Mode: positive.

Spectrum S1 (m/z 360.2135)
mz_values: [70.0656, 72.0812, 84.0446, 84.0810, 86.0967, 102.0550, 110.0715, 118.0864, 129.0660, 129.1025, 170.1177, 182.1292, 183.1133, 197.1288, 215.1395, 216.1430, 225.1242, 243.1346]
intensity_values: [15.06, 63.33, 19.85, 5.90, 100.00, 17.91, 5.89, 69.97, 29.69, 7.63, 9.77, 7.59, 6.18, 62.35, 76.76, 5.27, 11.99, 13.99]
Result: Tentatively Glu-Ile-Val, CCC(C)C(NC(=O)C(N)CCC(=O)O)C(=O)NC(C(=O)O)C(C)C or a related isomer (C16H29N3O6, [M+H]+). RT 1.6 min.
Ranked candidates for C16H29N3O6 [M+H]+: 0.34 Glu-Ile-Val, CCC(C)C(NC(=O)C(N)CCC(=O)O)C(=O)NC(C(=O)O)C(C)C; 0.09 Glu-Leu-Val, CC(C)CC(NC(=O)C(N)CCC(=O)O)C(=O)NC(C(=O)O)C(C)C; 0.57 other
Peak assignments: 243.1346 C11H19N2O4+ (loss of C5H11NO2); 225.1242 C11H17N2O3+ (loss of C5H13NO3); 215.1395 C10H19N2O3+ (loss of C6H11NO3); 197.1288 C10H17N2O2+ (loss of C6H13NO4); 183.1133 C9H15N2O2+ (loss of C7H15NO4); 182.1292 C9H16N3O+ (loss of C7H14O5); 170.1177 C9H16NO2+ (loss of C7H14N2O4); 129.0660 C5H9N2O2+; 118.0864 C5H12NO2+; 110.0715 C5H8N3+; 102.0550 C4H8NO2+; 86.0967 C5H12N+; 84.0810 C5H10N+; 84.0446 C4H6NO+; 72.0812 C4H10N+; 70.0656 C4H8N+

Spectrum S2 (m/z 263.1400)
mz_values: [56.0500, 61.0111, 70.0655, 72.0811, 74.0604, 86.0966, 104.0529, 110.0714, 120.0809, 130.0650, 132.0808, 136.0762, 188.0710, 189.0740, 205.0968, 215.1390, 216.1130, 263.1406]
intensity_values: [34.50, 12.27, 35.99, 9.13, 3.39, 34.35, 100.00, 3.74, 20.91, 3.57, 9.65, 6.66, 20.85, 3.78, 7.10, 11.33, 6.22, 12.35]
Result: Tentative composition C14H19N2O3+. A better scan would help confirm this. RT 1.4 min.
Ranked candidates for C14H18N2O3 [M+H]+: 0.16 Prolylyphenylalanine, O=C(O)C(Cc1ccccc1)NC(=O)C1CCCN1; 0.84 other
Peak assignments: 263.1406 C14H19N2O3+ precursor; 205.0968 C11H13N2O2+ (loss of C3H6O); 188.0710 C11H10NO2+ (loss of C3H9NO); 136.0762 C8H10NO+ (loss of C6H9NO2); 132.0808 C9H10N+ (loss of C5H9NO3); 120.0809 C8H10N+ (loss of C6H9NO3); 86.0966 C5H12N+ (loss of C9H7NO3); 72.0811 C4H10N+ (loss of C10H9NO3); 70.0655 C4H8N+ (loss of C10H11NO3); 56.0500 C3H6N+

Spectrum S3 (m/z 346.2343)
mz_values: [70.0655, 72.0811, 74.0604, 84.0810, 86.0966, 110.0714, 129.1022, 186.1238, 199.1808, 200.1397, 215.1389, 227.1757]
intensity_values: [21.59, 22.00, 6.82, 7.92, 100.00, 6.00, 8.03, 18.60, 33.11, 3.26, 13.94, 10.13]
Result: Tentatively Leu-Leu-Thr, CC(C)CC(N)C(=O)NC(CC(C)C)C(=O)NC(C(=O)O)C(C)O or a related isomer (C16H31N3O5, [M+H]+). RT 1.7 min.
Peak assignments: 227.1757 C12H23N2O2+ (loss of C4H9NO3); 215.1389 C10H19N2O3+ (loss of C6H13NO2); 199.1808 C11H23N2O+ (loss of C5H9NO4); 186.1238 C8H16N3O2+ (loss of C8H16O3); 110.0714 C5H8N3+; 86.0966 C5H12N+; 84.0810 C5H10N+; 74.0604 C3H8NO+; 72.0811 C4H10N+; 70.0655 C4H8N+

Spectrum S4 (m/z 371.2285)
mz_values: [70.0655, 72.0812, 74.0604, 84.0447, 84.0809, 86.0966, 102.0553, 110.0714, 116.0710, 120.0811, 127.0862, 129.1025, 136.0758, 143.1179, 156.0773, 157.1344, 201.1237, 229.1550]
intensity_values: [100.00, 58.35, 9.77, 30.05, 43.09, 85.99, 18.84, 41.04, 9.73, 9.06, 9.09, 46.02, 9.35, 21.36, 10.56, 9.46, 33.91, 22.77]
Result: Ion C17H31N4O5+, likely [M+H]+ of C17H30N4O5; structure open. A better scan would help confirm this. RT 1.4 min.
Peak assignments: 229.1550 C11H21N2O3+ (loss of C6H10N2O2); 201.1237 C9H17N2O3+ (loss of C8H14N2O2); 157.1344 C8H17N2O+; 156.0773 C6H10N3O2+; 143.1179 C7H15N2O+; 136.0758 C8H10NO+; 127.0862 C6H11N2O+; 120.0811 C8H10N+; 116.0710 C5H10NO2+; 110.0714 C5H8N3+; 102.0553 C4H8NO2+; 86.0966 C5H12N+; 84.0809 C5H10N+; 84.0447 C4H6NO+; 74.0604 C3H8NO+; 72.0812 C4H10N+; 70.0655 C4H8N+

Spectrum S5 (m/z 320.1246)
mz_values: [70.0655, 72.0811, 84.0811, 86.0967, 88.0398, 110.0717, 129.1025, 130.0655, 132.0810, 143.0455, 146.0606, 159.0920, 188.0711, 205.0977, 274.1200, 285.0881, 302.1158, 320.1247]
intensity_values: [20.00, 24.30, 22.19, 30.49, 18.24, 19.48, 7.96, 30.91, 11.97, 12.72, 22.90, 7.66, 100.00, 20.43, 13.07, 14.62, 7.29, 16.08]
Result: Likely aspartyltryptophan, NC(CC(=O)O)C(=O)NC(Cc1c[nH]c2ccccc12)C(=O)O or a close isomer (C15H17N3O5, [M+H]+). RT 1.5 min.
Ranked candidates for C15H17N3O5 [M+H]+: 0.72 aspartyltryptophan, NC(CC(=O)O)C(=O)NC(Cc1c[nH]c2ccccc12)C(=O)O; 0.03 NC(CC(=O)NC(Cc1c[nH]c2ccccc12)C(=O)O)C(=O)O; 0.25 other
Peak assignments: 320.1247 C15H18N3O5+ precursor; 285.0881 C15H13N2O4+ (loss of H2O + NH3); 274.1200 C14H16N3O3+ (loss of CH2O2); 205.0977 C11H13N2O2+ (loss of C4H5NO3); 188.0711 C11H10NO2+ (loss of C4H8N2O3); 159.0920 C10H11N2+ (loss of C5H7NO5); 146.0606 C9H8NO+ (loss of C6H10N2O4); 143.0455 C5H7N2O3+ (loss of C10H11NO2); 132.0810 C9H10N+ (loss of C6H8N2O5); 130.0655 C9H8N+ (loss of C6H10N2O5); 110.0717 C5H8N3+; 88.0398 C3H6NO2+; 86.0967 C5H12N+; 84.0811 C5H10N+; 72.0811 C4H10N+; 70.0655 C4H8N+

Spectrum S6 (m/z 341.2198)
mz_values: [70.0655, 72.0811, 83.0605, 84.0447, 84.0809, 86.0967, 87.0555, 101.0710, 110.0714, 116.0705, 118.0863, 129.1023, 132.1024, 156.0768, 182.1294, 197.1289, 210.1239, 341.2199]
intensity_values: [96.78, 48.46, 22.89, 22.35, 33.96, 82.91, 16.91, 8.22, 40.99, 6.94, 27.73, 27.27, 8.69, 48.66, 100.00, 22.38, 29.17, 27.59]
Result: Tentative composition C16H29N4O4+. This ion alone may not settle the call. RT 1.7 min.
Peak assignments: 341.2199 C16H29N4O4+ precursor; 210.1239 C10H16N3O2+ (loss of C6H13NO2); 197.1289 C10H17N2O2+ (loss of C6H12N2O2); 182.1294 C9H16N3O+ (loss of C7H13NO3); 156.0768 C6H10N3O2+ (loss of C10H19NO2); 132.1024 C6H14NO2+; 118.0863 C5H12NO2+; 116.0705 C5H10NO2+; 110.0714 C5H8N3+; 101.0710 C4H9N2O+; 87.0555 C3H7N2O+; 86.0967 C5H12N+; 84.0809 C5H10N+; 84.0447 C4H6NO+; 83.0605 C4H7N2+; 72.0811 C4H10N+; 70.0655 C4H8N+

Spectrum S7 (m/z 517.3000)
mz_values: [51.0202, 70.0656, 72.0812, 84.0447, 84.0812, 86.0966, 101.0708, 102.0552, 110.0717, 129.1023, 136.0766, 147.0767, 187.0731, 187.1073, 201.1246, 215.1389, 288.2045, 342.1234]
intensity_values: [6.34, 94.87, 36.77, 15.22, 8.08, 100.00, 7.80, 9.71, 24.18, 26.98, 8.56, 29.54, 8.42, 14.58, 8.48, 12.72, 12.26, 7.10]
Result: Tentative composition C22H41N6O8+. A better scan would help confirm this. RT 1.4 min.
Peak assignments: 215.1389 C10H19N2O3+; 201.1246 C9H17N2O3+; 187.1073 C8H15N2O3+; 187.0731 C8H7N6+; 147.0767 C5H11N2O3+; 136.0766 C8H10NO+; 110.0717 C5H8N3+; 102.0552 C4H8NO2+; 101.0708 C4H9N2O+; 86.0966 C5H12N+; 84.0812 C5H10N+; 84.0447 C4H6NO+; 72.0812 C4H10N+; 70.0656 C4H8N+

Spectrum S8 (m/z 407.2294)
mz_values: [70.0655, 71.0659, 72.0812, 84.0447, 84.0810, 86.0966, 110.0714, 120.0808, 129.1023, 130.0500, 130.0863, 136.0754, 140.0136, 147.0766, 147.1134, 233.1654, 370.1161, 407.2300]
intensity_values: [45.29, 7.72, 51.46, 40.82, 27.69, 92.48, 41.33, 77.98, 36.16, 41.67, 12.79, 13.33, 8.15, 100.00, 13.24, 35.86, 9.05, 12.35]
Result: Tentatively Leu-Phe-Gln, CC(C)CC(N)C(=O)NC(Cc1ccccc1)C(=O)NC(CCC(N)=O)C(=O)O or a related isomer (C20H30N4O5, [M+H]+). RT 1.4 min.
Ranked candidates for C20H30N4O5 [M+H]+: 0.21 Leu-Phe-Gln, CC(C)CC(N)C(=O)NC(Cc1ccccc1)C(=O)NC(CCC(N)=O)C(=O)O; 0.18 Ile-Phe-Gln, CCC(C)C(N)C(=O)NC(Cc1ccccc1)C(=O)NC(CCC(N)=O)C(=O)O; 0.61 other
Peak assignments: 407.2300 C20H31N4O5+ precursor; 233.1654 C14H21N2O+ (loss of C6H10N2O4); 147.1134 C6H15N2O2+; 147.0766 C5H11N2O3+; 136.0754 C8H10NO+; 130.0863 C6H12NO2+; 130.0500 C5H8NO3+; 120.0808 C8H10N+; 110.0714 C5H8N3+; 86.0966 C5H12N+; 84.0810 C5H10N+; 84.0447 C4H6NO+; 72.0812 C4H10N+; 70.0655 C4H8N+

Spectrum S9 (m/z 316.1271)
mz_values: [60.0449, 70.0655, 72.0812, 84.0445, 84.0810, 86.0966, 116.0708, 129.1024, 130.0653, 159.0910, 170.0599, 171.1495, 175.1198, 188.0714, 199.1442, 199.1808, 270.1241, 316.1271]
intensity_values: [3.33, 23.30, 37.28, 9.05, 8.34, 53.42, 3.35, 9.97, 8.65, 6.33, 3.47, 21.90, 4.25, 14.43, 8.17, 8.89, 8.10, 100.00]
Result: By mass alone: 130.0653 C9H8N+, 116.0708 C5H10NO2+, 86.0966 C5H12N+, 84.0810 C5H10N+, 84.0445 C4H6NO+, 72.0812 C4H10N+, 70.0655 C4H8N+, 60.0449 C2H6NO+. RT 1.7 min.

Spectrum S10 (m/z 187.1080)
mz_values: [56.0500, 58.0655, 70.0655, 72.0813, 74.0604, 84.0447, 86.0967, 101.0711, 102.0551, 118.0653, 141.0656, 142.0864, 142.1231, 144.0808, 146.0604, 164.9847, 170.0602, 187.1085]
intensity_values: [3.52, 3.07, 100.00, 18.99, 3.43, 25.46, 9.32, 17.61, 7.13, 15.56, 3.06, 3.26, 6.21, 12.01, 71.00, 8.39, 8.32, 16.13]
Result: Tentatively H-pro-ala-oh, CC(NC(=O)C1CCCN1)C(=O)O or a related isomer (C8H14N2O3, [M+H]+). RT 1.5 min.
Ranked candidates for C8H14N2O3 [M+H]+: 0.61 H-pro-ala-oh, CC(NC(=O)C1CCCN1)C(=O)O; 0.39 other
Peak assignments: 187.1085 C8H15N2O3+ precursor; 102.0551 C4H8NO2+ (loss of C4H7NO); 101.0711 C4H9N2O+ (loss of C4H6O2); 86.0967 C5H12N+ (loss of C3H3NO3); 84.0447 C4H6NO+ (loss of C4H9NO2); 72.0813 C4H10N+ (loss of C4H5NO3); 70.0655 C4H8N+ (loss of C4H7NO3)

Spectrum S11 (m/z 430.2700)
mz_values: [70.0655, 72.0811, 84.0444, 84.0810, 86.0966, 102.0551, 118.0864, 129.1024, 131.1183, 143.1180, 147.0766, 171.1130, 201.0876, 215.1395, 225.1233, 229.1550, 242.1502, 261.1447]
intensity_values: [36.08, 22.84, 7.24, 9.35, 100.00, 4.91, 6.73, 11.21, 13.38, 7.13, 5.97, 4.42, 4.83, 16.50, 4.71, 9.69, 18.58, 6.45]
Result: Candidate ion formulas, none certain: C24H36N3O4+, score 0.58. If right, neutral C24H35N3O4, [M+H]+. Under C24H36N3O4+: fragment formulas: 242.1502 C11H20N3O3+, 229.1550 C11H21N2O3+, 225.1233 C11H17N2O3+, 215.1395 C10H19N2O3+, 201.0876 C8H13N2O4+, 171.1130 C8H15N2O2+, 147.0766 C5H11N2O3+, 143.1180 C7H15N2O+, 131.1183 C6H15N2O+, 118.0864 C5H12NO2+, 102.0551 C4H8NO2+, 86.0966 C5H12N+, 84.0810 C5H10N+, 84.0444 C4H6NO+, 72.0811 C4H10N+, 70.0655 C4H8N+. RT 1.5 min.

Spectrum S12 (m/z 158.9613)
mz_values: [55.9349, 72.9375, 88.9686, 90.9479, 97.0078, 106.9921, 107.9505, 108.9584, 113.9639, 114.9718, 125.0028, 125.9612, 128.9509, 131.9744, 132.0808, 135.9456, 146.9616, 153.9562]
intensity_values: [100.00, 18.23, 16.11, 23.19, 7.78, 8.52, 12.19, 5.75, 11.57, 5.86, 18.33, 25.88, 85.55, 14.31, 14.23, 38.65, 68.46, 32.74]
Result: Likely inorganic or metal-containing ion. RT 1.4 min.

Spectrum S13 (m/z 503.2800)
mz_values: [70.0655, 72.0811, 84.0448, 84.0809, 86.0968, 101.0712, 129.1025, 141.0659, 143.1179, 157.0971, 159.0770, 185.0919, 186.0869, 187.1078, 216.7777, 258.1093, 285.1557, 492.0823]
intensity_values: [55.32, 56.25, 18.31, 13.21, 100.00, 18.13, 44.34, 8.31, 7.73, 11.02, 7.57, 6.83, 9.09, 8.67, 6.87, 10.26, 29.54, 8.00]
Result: By mass alone: 159.0770 C6H11N2O3+, 143.1179 C7H15N2O+, 141.0659 C6H9N2O2+, 101.0712 C4H9N2O+, 86.0968 C5H12N+, 84.0809 C5H10N+, 84.0448 C4H6NO+, 72.0811 C4H10N+, 70.0655 C4H8N+. RT 1.5 min.

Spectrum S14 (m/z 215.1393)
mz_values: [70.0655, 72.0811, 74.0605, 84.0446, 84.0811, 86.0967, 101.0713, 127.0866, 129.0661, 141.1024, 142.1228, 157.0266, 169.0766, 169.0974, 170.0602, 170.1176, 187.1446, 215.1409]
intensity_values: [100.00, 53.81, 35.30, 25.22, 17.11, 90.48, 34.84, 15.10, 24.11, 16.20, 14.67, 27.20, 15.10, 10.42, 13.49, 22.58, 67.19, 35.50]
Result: Ion C10H19N2O3+, likely [M+H]+ of C10H18N2O3; structure open. RT 1.6 min.
Ranked candidates for C10H18N2O3 [M+H]+: 0.12 CC(C)CC1NC(=O)C(C(C)O)NC1=O; 0.05 3-butan-2-yl-6-(1-hydroxyethyl)piperazine-2,5-dione, CCC(C)C1NC(=O)C(C(C)O)NC1=O (in silico); 0.83 other
Peak assignments: 215.1409 C10H19N2O3+ precursor; 187.1446 C9H19N2O2+ (loss of CO); 170.1176 C9H16NO2+ (loss of CH3NO); 169.0974 C8H13N2O2+ (loss of C2H6O); 142.1228 C8H16NO+ (loss of C2H3NO2); 141.1024 C7H13N2O+ (loss of C3H6O2); 129.0661 C5H9N2O2+ (loss of C5H10O); 127.0866 C6H11N2O+ (loss of C4H8O2); 101.0713 C4H9N2O+ (loss of C6H10O2); 86.0967 C5H12N+ (loss of C5H7NO3); 84.0811 C5H10N+ (loss of C5H9NO3); 84.0446 C4H6NO+ (loss of C6H13NO2); 74.0605 C3H8NO+ (loss of C7H11NO2); 72.0811 C4H10N+ (loss of C6H9NO3); 70.0655 C4H8N+ (loss of C6H11NO3)

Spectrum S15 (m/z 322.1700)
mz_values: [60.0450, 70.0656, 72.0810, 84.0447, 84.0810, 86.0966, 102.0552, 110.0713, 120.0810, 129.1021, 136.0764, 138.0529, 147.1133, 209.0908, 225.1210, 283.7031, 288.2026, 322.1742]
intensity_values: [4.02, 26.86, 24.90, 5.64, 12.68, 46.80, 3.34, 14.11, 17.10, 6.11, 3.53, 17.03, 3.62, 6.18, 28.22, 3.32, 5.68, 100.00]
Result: By mass alone: 136.0764 C8H10NO+, 120.0810 C8H10N+, 110.0713 C5H8N3+, 102.0552 C4H8NO2+, 86.0966 C5H12N+, 84.0810 C5H10N+, 84.0447 C4H6NO+, 72.0810 C4H10N+, 70.0656 C4H8N+, 60.0450 C2H6NO+. RT 1.4 min.

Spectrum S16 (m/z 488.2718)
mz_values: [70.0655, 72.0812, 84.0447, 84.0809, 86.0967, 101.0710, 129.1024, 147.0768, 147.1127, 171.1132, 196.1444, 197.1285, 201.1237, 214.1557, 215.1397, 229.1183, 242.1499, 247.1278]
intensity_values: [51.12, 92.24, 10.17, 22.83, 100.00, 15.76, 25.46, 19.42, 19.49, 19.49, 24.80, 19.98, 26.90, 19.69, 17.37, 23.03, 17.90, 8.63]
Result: Tentative composition C21H38N5O8+. RT 1.4 min.
Peak assignments: 242.1499 C11H20N3O3+; 229.1183 C10H17N2O4+; 215.1397 C10H19N2O3+; 214.1557 C10H20N3O2+; 201.1237 C9H17N2O3+; 197.1285 C10H17N2O2+; 196.1444 C10H18N3O+; 171.1132 C8H15N2O2+; 147.1127 C6H15N2O2+; 147.0768 C5H11N2O3+; 101.0710 C4H9N2O+; 86.0967 C5H12N+; 84.0809 C5H10N+; 84.0447 C4H6NO+; 72.0812 C4H10N+; 70.0655 C4H8N+

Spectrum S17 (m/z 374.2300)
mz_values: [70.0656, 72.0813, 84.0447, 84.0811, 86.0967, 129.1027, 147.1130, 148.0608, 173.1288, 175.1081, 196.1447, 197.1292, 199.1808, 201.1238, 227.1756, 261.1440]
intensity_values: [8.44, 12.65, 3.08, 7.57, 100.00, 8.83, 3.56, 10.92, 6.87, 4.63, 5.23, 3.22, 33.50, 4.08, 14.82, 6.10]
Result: Tentatively Ile-Ile-Glu, CCC(C)C(N)C(=O)NC(C(=O)NC(CCC(=O)O)C(=O)O)C(C)CC or a related isomer (C17H31N3O6, [M+H]+). RT 1.5 min.
Ranked candidates for C17H31N3O6 [M+H]+: 0.16 Ile-Ile-Glu, CCC(C)C(N)C(=O)NC(C(=O)NC(CCC(=O)O)C(=O)O)C(C)CC; 0.10 Leu-Leu-Glu, CC(C)CC(N)C(=O)NC(CC(C)C)C(=O)NC(CCC(=O)O)C(=O)O; 0.07 Ile-Leu-Glu, CCC(C)C(N)C(=O)NC(CC(C)C)C(=O)NC(CCC(=O)O)C(=O)O; 0.05 Leu-Ile-Glu, CCC(C)C(NC(=O)C(N)CC(C)C)C(=O)NC(CCC(=O)O)C(=O)O; 0.62 other
Peak assignments: 261.1440 C11H21N2O5+ (loss of C6H11NO); 227.1756 C12H23N2O2+ (loss of C5H9NO4); 201.1238 C9H17N2O3+ (loss of C8H15NO3); 199.1808 C11H23N2O+ (loss of C6H9NO5); 196.1447 C10H18N3O+ (loss of C7H14O5); 175.1081 C7H15N2O3+ (loss of C10H17NO3); 173.1288 C8H17N2O2+; 148.0608 C5H10NO4+; 86.0967 C5H12N+; 84.0811 C5H10N+; 72.0813 C4H10N+; 70.0656 C4H8N+

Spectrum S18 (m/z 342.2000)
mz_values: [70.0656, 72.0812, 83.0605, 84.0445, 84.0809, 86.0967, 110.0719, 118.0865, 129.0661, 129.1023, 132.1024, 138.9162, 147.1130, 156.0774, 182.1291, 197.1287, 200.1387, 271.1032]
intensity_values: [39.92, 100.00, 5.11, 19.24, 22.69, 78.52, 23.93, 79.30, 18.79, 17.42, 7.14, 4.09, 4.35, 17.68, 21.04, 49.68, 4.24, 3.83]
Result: Tentative composition C14H29N3NaO5+. This ion alone may not settle the call. RT 1.6 min.
Peak assignments: 200.1387 C9H18N3O2+ (loss of C5H11NaO3); 197.1287 C10H17N2O2+ (loss of C4H12NNaO3); 182.1291 C9H16N3O+ (loss of C5H13NaO4); 156.0774 C6H10N3O2+ (loss of C8H19NaO3); 147.1130 C6H15N2O2+ (loss of C8H14NNaO3); 132.1024 C6H14NO2+; 129.0661 C5H9N2O2+; 118.0865 C5H12NO2+; 110.0719 C5H8N3+; 86.0967 C5H12N+; 84.0809 C5H10N+; 84.0445 C4H6NO+; 83.0605 C4H7N2+; 72.0812 C4H10N+; 70.0656 C4H8N+

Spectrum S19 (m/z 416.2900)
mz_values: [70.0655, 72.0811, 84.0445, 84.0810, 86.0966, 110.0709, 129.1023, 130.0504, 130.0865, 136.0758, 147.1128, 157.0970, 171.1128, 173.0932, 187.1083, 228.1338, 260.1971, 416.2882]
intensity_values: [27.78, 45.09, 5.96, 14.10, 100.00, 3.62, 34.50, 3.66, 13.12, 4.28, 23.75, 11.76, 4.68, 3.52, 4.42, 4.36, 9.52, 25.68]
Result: By mass alone: 147.1128 C6H15N2O2+, 130.0865 C6H12NO2+, 86.0966 C5H12N+, 84.0810 C5H10N+, 84.0445 C4H6NO+, 72.0811 C4H10N+, 70.0655 C4H8N+. Candidate ion formulas, none certain: C24H38N3O3+, score 0.23. RT 1.7 min.

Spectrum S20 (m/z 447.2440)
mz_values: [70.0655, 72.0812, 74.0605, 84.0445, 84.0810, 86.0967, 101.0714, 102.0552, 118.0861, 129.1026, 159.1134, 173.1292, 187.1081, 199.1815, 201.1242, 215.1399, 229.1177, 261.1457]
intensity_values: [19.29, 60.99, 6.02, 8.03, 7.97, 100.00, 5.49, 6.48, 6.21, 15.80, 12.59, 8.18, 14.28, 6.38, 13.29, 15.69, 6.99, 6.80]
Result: Ion C19H35N4O8+, likely [M+H]+ of C19H34N4O8; structure open. A better scan would help confirm this. RT 1.5 min.
Ranked candidates for C19H34N4O8 [M+H]+: 0.11 CCC(C)C(N)C(=O)NC(C(=O)NC(C(=O)NC(CC(=O)O)C(=O)O)C(C)C)C(C)O (in silico); 0.89 other
Peak assignments: 261.1457 C11H21N2O5+ (loss of C8H14N2O3); 229.1177 C10H17N2O4+; 215.1399 C10H19N2O3+; 201.1242 C9H17N2O3+; 199.1815 C11H23N2O+; 187.1081 C8H15N2O3+; 173.1292 C8H17N2O2+; 159.1134 C7H15N2O2+; 118.0861 C5H12NO2+; 102.0552 C4H8NO2+; 101.0714 C4H9N2O+; 86.0967 C5H12N+; 84.0810 C5H10N+; 84.0445 C4H6NO+; 74.0605 C3H8NO+; 72.0812 C4H10N+; 70.0655 C4H8N+

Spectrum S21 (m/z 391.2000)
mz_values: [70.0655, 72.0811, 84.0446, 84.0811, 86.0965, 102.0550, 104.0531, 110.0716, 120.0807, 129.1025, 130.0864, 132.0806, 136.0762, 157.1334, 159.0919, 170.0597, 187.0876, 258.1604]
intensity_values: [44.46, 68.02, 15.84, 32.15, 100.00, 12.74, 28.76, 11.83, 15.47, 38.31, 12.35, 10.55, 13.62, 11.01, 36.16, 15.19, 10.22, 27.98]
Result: Tentatively Gln-Leu-Met, CSCCC(NC(=O)C(CC(C)C)NC(=O)C(N)CCC(N)=O)C(=O)O or a related isomer (C16H30N4O5S, [M+H]+). A better scan would help confirm this. RT 1.4 min.
Ranked candidates for C16H30N4O5S [M+H]+: 0.15 Gln-Leu-Met, CSCCC(NC(=O)C(CC(C)C)NC(=O)C(N)CCC(N)=O)C(=O)O; 0.11 Gln-Ile-Met, CCC(C)C(NC(=O)C(N)CCC(N)=O)C(=O)NC(CCSC)C(=O)O; 0.74 other
Peak assignments: 258.1604 C15H20N3O+ (loss of CH11NO4S); 187.0876 C11H11N2O+; 159.0919 C10H11N2+; 157.1334 C8H17N2O+; 136.0762 C8H10NO+; 132.0806 C9H10N+; 130.0864 C6H12NO2+; 120.0807 C8H10N+; 110.0716 C5H8N3+; 104.0531 C4H10NS+; 102.0550 C4H8NO2+; 86.0965 C5H12N+; 84.0811 C5H10N+; 84.0446 C4H6NO+; 72.0811 C4H10N+; 70.0655 C4H8N+

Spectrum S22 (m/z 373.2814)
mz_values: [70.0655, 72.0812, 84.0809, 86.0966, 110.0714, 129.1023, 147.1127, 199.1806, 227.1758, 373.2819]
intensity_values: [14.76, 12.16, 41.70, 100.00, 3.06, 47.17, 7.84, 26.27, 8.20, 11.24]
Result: Ion C18H37N4O4+, likely [M+H]+ of C18H36N4O4; structure open. Likely class: Polypeptides. RT 1.8 min.
Ranked candidates for C18H36N4O4 [M+H]+: 0.08 Lys-Leu-Leu, CC(C)CC(NC(=O)C(CC(C)C)NC(=O)C(N)CCCCN)C(=O)O; 0.04 Lys-Leu-Ile, CCC(C)C(NC(=O)C(CC(C)C)NC(=O)C(N)CCCCN)C(=O)O; 0.04 Lys-Ile-Leu, CCC(C)C(NC(=O)C(N)CCCCN)C(=O)NC(CC(C)C)C(=O)O; 0.04 Lys-Ile-Ile, CCC(C)C(NC(=O)C(NC(=O)C(N)CCCCN)C(C)CC)C(=O)O; 0.80 other
Peak assignments: 373.2819 C18H37N4O4+ precursor; 227.1758 C12H23N2O2+ (loss of C6H14N2O2); 199.1806 C11H23N2O+ (loss of C7H14N2O3); 147.1127 C6H15N2O2+; 86.0966 C5H12N+; 84.0809 C5H10N+; 72.0812 C4H10N+; 70.0655 C4H8N+

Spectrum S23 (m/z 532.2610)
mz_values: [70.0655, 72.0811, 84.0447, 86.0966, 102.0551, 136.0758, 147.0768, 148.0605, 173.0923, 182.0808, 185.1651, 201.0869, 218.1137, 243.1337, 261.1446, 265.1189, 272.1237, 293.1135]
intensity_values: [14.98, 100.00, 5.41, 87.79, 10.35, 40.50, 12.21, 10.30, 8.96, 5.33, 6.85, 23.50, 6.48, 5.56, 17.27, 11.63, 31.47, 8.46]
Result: By mass alone: 173.0923 C7H13N2O3+, 147.0768 C5H11N2O3+, 136.0758 C8H10NO+, 102.0551 C4H8NO2+, 86.0966 C5H12N+, 84.0447 C4H6NO+, 72.0811 C4H10N+, 70.0655 C4H8N+. Candidate ion formulas, none certain: C22H38N5O10+, score 0.10. RT 1.5 min.

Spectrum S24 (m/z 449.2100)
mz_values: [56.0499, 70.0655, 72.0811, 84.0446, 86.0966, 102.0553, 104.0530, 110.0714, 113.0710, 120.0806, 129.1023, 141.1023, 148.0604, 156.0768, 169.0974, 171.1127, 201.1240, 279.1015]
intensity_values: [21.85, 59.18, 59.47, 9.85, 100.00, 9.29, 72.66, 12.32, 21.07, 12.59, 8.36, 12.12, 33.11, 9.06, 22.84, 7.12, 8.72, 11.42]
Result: Candidate ion formulas, none certain: C23H33N2O5S+, score 0.56. If right, neutral C23H32N2O5S, [M+H]+. Under C23H33N2O5S+: assigned ions: 279.1015 C10H19N2O5S+, 201.1240 C9H17N2O3+, 171.1127 C8H15N2O2+, 169.0974 C8H13N2O2+, 148.0604 C5H10NO4+, 141.1023 C7H13N2O+, 120.0806 C8H10N+, 113.0710 C5H9N2O+, 104.0530 C4H10NS+, 102.0553 C4H8NO2+, 86.0966 C5H12N+, 84.0446 C4H6NO+, 72.0811 C4H10N+, 70.0655 C4H8N+, 56.0499 C3H6N+. RT 1.7 min.

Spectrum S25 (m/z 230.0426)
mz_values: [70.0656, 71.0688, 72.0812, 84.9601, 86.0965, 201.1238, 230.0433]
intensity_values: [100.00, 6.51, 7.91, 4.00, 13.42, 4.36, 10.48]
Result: Probably not a sample metabolite as such: iron adduct ion, FeC9H18OS+. A better scan would help confirm this. RT 1.5 min.

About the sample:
Organism or sample type: Mus musculus
Instrument: Q Exactive
Preparation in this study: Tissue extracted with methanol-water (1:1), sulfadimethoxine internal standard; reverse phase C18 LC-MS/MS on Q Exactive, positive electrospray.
Sample metadata: method: reverse phase C18, positive ESI, Q Exactive; extract: methanol-water (1:1)
Title: ABX 3D Mouse Plates 1-16
Keywords: 3DMouse
MassIVE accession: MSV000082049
